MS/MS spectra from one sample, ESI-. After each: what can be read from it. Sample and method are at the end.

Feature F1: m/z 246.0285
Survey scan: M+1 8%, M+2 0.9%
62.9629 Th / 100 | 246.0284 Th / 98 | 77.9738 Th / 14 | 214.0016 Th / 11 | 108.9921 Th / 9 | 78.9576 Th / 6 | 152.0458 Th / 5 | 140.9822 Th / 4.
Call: Reads as inorganic or metal-containing ion. (p = 0.80). RT = 242 s

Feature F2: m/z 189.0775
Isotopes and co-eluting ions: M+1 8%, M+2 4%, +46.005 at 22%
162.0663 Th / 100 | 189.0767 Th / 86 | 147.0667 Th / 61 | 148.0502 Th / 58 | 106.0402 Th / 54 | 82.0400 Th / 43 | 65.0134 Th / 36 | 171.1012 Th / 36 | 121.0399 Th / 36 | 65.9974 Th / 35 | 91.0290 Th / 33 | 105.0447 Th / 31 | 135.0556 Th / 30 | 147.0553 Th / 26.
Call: Precursor loses HCN to 162.0663, C2H2O to 147.0667. Low-mass fragments fit 162.0663 C8H8N3O-, 147.0667 C7H7N4-, 106.0402 C5H4N3-. RT = 473 s

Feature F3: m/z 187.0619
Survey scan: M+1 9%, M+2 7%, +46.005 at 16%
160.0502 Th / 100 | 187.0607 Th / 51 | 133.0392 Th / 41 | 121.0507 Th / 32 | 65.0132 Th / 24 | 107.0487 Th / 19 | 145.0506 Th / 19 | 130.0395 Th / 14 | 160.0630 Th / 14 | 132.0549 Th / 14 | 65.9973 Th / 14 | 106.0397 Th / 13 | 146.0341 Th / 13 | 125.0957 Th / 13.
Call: Precursor loses HCN to 160.0502, C2H2O to 145.0506. Low-mass fragments fit 145.0506 C6H9O4-, 121.0507 C4H9O4-. RT = 496 s

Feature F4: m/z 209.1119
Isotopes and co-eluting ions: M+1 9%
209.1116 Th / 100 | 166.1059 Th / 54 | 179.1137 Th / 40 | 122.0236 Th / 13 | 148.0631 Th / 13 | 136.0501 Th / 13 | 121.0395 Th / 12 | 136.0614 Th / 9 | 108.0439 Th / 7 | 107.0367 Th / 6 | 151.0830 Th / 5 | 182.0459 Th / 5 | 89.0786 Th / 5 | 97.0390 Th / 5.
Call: Precursor loses HNCO to 166.1059. RT = 502 s

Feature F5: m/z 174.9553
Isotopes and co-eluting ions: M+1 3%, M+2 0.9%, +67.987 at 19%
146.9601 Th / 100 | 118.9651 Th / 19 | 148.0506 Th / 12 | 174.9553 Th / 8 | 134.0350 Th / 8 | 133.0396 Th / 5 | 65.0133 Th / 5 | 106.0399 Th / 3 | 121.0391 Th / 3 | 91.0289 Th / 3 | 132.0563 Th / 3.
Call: Reads as calcium adduct ion (CaC3H3O6-). A better scan would help confirm this. (p = 0.86). RT = 502 s

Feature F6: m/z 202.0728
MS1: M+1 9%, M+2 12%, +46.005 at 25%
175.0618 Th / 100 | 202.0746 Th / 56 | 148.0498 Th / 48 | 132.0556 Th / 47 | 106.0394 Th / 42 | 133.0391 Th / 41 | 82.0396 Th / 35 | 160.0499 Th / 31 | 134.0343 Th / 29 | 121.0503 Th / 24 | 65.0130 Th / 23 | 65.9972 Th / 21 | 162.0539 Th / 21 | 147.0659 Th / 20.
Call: Precursor loses HCN to 175.0618. Low-mass fragments fit 147.0659 C6H11O4-, 121.0503 C4H9O4-. RT = 512 s

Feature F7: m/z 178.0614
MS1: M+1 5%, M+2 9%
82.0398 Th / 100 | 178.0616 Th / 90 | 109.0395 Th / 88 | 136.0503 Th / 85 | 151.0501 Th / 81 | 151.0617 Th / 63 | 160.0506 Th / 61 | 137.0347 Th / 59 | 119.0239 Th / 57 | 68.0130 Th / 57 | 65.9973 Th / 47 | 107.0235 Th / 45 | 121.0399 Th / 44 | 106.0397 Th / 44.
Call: Precursor loses H2O to 160.0506, HCN to 151.0501, C2H2O to 136.0503. Ion formula probably C8H8N3O2-. (p = 0.85). RT = 530 s

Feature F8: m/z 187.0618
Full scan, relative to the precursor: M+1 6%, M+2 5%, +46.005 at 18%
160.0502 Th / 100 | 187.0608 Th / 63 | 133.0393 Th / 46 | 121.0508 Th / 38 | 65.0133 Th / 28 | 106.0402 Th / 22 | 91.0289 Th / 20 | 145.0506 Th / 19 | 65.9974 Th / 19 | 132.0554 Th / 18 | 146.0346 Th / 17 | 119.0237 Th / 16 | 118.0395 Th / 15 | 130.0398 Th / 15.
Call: Precursor loses HCN to 160.0502, C2H2O to 145.0506. Ion formula probably C9H7N4O-. May be an in-source fragment. (p = 0.81). RT = 564 s

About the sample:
Sample origin: Homo sapiens
Mass spectrometer: Thermo Q Exactive HF hybrid Orbitrap
Study design: Targeted LC-MS/MS of short chain fatty acids in stool from children at high risk of peanut allergy. Stool was sampled in infancy and again in mid-childhood, and children were grouped by whether they developed peanut allergy by mid-childhood.
Method: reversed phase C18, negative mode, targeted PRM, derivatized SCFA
Clinical group: no peanut allergy
Time: mid-childhood
Material: stool
This injection: treatment: control_mid-childhood
Data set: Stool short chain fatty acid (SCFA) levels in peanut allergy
